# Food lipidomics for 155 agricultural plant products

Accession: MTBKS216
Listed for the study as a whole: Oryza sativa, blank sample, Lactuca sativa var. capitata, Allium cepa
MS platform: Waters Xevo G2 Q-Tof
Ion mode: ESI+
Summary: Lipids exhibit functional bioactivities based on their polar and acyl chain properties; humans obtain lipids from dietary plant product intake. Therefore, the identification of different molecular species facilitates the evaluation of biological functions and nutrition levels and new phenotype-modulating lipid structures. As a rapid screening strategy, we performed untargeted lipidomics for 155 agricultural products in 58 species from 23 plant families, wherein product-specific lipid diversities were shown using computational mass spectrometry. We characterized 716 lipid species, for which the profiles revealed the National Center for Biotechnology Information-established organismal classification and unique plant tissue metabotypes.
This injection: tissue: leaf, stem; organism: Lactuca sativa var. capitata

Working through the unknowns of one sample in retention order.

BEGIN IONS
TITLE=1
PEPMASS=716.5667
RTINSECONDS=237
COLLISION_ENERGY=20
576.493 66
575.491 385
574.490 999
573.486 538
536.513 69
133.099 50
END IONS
The ion is C40H78NO9+. A better scan would help confirm this.

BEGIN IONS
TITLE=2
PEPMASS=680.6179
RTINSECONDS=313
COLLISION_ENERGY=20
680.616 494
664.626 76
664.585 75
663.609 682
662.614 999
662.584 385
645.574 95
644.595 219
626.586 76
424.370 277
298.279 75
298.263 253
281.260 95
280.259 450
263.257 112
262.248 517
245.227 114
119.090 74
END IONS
Ion formula probably C42H82NO5+.

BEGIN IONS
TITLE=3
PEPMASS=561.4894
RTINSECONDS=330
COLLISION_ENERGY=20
561.489 123 precursor
128.042 68
127.039 999 C6H7O3+
END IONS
Ion formula probably C36H65O4+. (p = 0.81)

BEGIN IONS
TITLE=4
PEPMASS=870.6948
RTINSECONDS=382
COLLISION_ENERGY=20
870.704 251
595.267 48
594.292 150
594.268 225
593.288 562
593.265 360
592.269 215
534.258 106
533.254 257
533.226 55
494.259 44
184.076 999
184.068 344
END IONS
Likely formula C50H96NO8P ([M+H]+, ion C50H97NO8P+). Much of the strong signal is not assigned to this ion.

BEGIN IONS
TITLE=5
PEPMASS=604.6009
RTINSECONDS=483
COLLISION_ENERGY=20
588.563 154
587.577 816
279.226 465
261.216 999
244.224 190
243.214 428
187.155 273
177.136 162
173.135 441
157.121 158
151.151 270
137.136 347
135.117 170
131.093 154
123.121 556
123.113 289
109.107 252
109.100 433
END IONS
Ion formula probably C40H78NO2+. Much of the strong signal is not assigned to this ion.

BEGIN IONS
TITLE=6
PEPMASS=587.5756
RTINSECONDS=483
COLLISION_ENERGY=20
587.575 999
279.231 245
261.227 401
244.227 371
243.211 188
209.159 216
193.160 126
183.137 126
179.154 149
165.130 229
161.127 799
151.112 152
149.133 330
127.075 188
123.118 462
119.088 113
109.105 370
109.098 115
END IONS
Fragments with one fitting formula: 151.112 C10H15O+, 149.133 C11H17+, 127.075 C7H11O2+. No formula scored well. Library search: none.

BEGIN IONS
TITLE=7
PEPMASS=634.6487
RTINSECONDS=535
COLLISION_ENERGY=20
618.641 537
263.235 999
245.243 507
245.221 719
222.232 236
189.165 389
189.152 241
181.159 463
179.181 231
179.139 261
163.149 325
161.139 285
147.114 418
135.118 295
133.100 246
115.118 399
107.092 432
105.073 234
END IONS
Fragments with one fitting formula: 135.118 C10H15+. No formula scored well. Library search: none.
